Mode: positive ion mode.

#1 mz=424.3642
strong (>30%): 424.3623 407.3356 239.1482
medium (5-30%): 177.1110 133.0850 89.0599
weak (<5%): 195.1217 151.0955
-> Likely Laureth-5, CCCCCCCCCCCCOCCOCCOCCOCCOCCO or a close isomer (C22H46O6, [M+NH4]+). Class: Organooxygen compounds. tR 106 s.
Peaks:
  424.3623 precursor
  407.3356 C22H47O6+ (loss of NH3)
  239.1482 C10H23O6+
Possible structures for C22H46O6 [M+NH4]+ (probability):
  Laureth-5, CCCCCCCCCCCCOCCOCCOCCOCCOCCO (78%)
  CCCCCCCCCCC(C)OCCOCCOCCOCCOCCO (4%)
  something else (18%)

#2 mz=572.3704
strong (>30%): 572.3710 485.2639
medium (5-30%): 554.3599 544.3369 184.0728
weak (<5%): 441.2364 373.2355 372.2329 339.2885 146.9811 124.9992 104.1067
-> Likely formula C30H54NO7P ([M+H]+, ion C30H55NO7P+). Class: Glycerophospholipids. tR 112 s.
Peaks:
  572.3710 precursor
  554.3599 C30H53NO6P+ (loss of H2O)
  544.3369 C28H51NO7P+ (loss of C2H4)
  485.2639 C25H42O7P+ (loss of C5H13N)
  339.2885 C21H39O3+
  184.0728 C5H15NO4P+
  104.1067 C5H14NO+

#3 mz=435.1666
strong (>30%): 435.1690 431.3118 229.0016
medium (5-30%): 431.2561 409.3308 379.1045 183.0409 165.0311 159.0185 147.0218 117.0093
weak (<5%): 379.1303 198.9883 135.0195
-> Best ion formula, uncertain: C24H29NaO4P+. Possibly formed in the source. tR 118 s.

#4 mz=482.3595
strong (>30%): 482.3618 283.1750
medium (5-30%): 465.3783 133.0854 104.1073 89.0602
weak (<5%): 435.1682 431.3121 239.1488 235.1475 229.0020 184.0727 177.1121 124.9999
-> Best ion formula, uncertain: C24H53NO6P+. tR 119 s.

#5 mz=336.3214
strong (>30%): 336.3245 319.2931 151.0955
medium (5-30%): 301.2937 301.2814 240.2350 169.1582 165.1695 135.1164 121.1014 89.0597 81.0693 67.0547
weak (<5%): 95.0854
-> Mass differences fit NH3 to 319.2931. By mass alone: 135.1164 C10H15+, 121.1014 C9H13+, 95.0854 C7H11+, 89.0597 C4H9O2+, 81.0693 C6H9+, 67.0547 C5H7+. tR 121 s.

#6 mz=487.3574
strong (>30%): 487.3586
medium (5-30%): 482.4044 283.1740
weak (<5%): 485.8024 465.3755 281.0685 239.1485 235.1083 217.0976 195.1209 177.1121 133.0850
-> Best ion formula, uncertain: C25H52NaO7+. tR 129 s.

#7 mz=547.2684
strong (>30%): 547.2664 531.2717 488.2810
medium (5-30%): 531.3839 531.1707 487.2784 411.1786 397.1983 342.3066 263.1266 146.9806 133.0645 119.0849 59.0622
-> Best ion formula, uncertain: C25H45N2O7P2+. Another ion of the same compound would help confirm this. tR 129 s.

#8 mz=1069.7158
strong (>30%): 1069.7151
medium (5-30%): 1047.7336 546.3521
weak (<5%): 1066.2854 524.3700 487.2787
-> Best ion formula, uncertain: C52H108N2NaO14P2+. tR 138 s.

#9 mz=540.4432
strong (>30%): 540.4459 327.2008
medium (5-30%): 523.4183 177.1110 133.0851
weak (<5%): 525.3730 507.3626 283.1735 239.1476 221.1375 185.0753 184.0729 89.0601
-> Likely formula C28H58O8 ([M+NH4]+, ion C28H62NO8+). tR 146 s.
Peaks:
  540.4459 precursor
  523.4183 C28H59O8+ (loss of NH3)
  327.2008 C14H31O8+
Possible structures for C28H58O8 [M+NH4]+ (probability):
  CCCCCCCCCCCCCCOCCOCCOCCOCCOCCOCCOCCO (26%)
  CCCCCCCCCCCCC(C)OCCOCCOCCOCCOCCOCCOCCO (in silico) (6%)
  something else (68%)

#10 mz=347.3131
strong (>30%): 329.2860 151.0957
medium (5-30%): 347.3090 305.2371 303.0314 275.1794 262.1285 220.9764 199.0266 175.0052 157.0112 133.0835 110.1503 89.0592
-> Best ion formula, uncertain: C20H43O4+. A better scan would help confirm this. tR 167 s.
Peaks:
  151.0957 C6H15O4+
Possible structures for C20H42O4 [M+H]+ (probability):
  2-[2-(2-tetradecoxyethoxy)ethoxy]ethanol, CCCCCCCCCCCCCCOCCOCCOCCO (25%)
  2-[2-(2-tetradecan-2-yloxyethoxy)ethoxy]ethanol, CCCCCCCCCCCCC(C)OCCOCCOCCO (3%)
  something else (72%)

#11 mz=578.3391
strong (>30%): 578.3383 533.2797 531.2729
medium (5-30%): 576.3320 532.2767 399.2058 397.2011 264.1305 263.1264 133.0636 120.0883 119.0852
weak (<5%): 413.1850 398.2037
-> Mass differences fit C2H7N to 533.2797. By mass alone: 119.0852 C9H11+. tR 170 s.

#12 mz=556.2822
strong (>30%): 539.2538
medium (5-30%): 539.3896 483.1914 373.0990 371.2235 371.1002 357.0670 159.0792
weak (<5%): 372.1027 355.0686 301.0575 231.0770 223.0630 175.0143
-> Ranked ion formulas (unconfirmed): C30H42N3O5S+ (score 0.13, explains 81%). Mass differences fit NH3 to 539.2538. tR 180 s.

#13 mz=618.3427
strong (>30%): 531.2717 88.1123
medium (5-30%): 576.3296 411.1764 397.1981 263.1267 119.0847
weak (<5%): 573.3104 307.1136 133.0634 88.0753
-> Ranked ion formulas (unconfirmed): C37H48NO7+ (score 0.16, explains 96%); C30H53NO10P+ (score 0.09, explains 96%). Mass differences fit C2H2O to 576.3296. By mass alone: 119.0847 C9H11+, 88.1123 C5H14N+. tR 183 s.

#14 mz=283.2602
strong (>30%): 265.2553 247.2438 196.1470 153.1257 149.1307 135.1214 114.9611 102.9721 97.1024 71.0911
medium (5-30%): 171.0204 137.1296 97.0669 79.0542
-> By mass alone: 79.0542 C6H7+. tR 187 s.

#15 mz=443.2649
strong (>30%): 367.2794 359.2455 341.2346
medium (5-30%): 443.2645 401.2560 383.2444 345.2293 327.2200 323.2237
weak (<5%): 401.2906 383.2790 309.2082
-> Ion formula C25H41NaO3P+; adduct and structure open. Possibly formed in the source. tR 190 s.

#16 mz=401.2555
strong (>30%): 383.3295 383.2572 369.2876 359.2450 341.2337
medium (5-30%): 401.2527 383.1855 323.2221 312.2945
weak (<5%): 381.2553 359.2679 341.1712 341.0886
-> Mass differences fit C2H2O to 359.2450, C2H4O2 to 341.2337. tR 192 s.

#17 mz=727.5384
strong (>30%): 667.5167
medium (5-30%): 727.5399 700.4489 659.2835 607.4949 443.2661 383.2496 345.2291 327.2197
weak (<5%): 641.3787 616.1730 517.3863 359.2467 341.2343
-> Ranked ion formulas (unconfirmed): C40H76N2O7P+ (score 0.15, explains 79%). Mass differences fit C2H4O2 to 667.5167. tR 194 s.

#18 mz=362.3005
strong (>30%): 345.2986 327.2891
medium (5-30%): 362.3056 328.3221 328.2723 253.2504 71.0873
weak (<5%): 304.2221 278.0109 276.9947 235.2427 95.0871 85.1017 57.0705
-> Ranked ion formulas (unconfirmed): C18H40N3O4+ (score 0.25, explains 65%). tR 202 s.

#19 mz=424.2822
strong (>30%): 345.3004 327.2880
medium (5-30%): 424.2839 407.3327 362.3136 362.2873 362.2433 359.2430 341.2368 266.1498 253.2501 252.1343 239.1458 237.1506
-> Best ion formula, uncertain: C20H43NO6P+. tR 202 s.
Peaks:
  424.2839 precursor
  362.2433 C18H37NO4P+ (loss of C2H6O2)
  327.2880 C20H39O3+ (loss of H4NO3P)
  266.1498 C11H25NO4P+
  253.2501 C17H33O+
  252.1343 C10H23NO4P+

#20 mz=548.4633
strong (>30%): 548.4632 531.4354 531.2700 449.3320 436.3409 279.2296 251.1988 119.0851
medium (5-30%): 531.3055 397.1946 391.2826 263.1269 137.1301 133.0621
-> Mass differences fit NH3 to 531.4354. By mass alone: 119.0851 C9H11+. tR 208 s.

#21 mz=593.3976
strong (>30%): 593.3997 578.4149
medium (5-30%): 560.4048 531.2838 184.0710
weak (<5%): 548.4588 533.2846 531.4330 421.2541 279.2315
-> Best ion formula, uncertain: C32H58NaO8+. Another ion of the same compound would help confirm this. Much of the strong signal is not assigned to this ion. tR 208 s.

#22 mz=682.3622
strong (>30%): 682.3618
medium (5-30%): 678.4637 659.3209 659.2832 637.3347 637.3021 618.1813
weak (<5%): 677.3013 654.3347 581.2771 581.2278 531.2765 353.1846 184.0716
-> Mass differences fit C2H7N to 637.3021. tR 209 s.

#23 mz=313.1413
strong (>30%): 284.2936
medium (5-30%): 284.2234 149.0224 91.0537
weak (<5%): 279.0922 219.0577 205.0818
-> Best ion formula, uncertain: C19H21O4+. A better scan would help confirm this. Much of the strong signal is not assigned to this ion. tR 210 s.

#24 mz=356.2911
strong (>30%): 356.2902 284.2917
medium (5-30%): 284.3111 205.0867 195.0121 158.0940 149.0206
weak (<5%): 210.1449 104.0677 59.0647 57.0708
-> A weak lead: FA 22:3 amide, C22H39NO, [M+Na]+. Another ion of the same compound would help confirm this. tR 210 s.
Peaks:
  356.2902 precursor
  284.2917 C18H38NO+ (loss of C4HNa)
  158.0940 C9H13NNa+

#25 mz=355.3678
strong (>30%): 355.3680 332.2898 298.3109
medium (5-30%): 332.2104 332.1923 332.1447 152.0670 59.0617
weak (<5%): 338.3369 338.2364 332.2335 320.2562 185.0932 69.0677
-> Best ion formula, uncertain: C22H47N2O+. A better scan would help confirm this. tR 220 s.
Peaks:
  355.3680 precursor
  298.3109 C19H40NO+ (loss of C3H7N)
Possible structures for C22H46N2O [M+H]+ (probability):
  N-[2-(dimethylamino)ethyl]octadecanamide, CCCCCCCCCCCCCCCCCC(=O)NCCN(C)C (31%)
  N-[2-(dimethylamino)ethyl]-16-methylheptadecanamide, CC(C)CCCCCCCCCCCCCCC(=O)NCCN(C)C (5%)
  something else (64%)

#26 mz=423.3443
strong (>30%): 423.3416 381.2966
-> Best ion formula, uncertain: C24H48NaO4+. tR 224 s.
Peaks:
  423.3416 precursor
  381.2966 C21H42NaO4+ (loss of C3H6)

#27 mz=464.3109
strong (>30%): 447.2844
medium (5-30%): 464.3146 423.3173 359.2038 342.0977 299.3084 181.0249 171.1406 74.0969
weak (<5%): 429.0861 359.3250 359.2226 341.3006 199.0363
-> Ranked ion formulas (unconfirmed): C25H42N3O5+ (score 0.63, explains 55%). Under C25H42N3O5+: fragment formulas: 447.2844 C25H39N2O5+, 181.0249 C7H5N2O4+, 74.0969 C4H12N+. Mass differences fit NH3 to 447.2844. tR 225 s.

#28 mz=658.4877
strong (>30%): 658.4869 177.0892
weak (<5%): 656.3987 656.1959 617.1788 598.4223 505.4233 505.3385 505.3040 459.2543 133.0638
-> Ranked ion formulas (unconfirmed): C36H68NO9+ (score 0.40, explains 67%). tR 227 s.

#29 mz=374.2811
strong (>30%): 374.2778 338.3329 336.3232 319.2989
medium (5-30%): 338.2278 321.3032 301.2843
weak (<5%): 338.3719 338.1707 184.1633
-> Best ion formula, uncertain: C22H41KNO+. Another ion of the same compound would help confirm this. Much of the strong signal is not assigned to this ion. tR 233 s.

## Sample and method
Source: Mus musculus
Material: plasma
Treatment: maternal Western diet plus BPA
Time: 10 months
Study: Metabolomics Workbench ST000670 - GNPS - Exposure to high fat diets and bisphenol
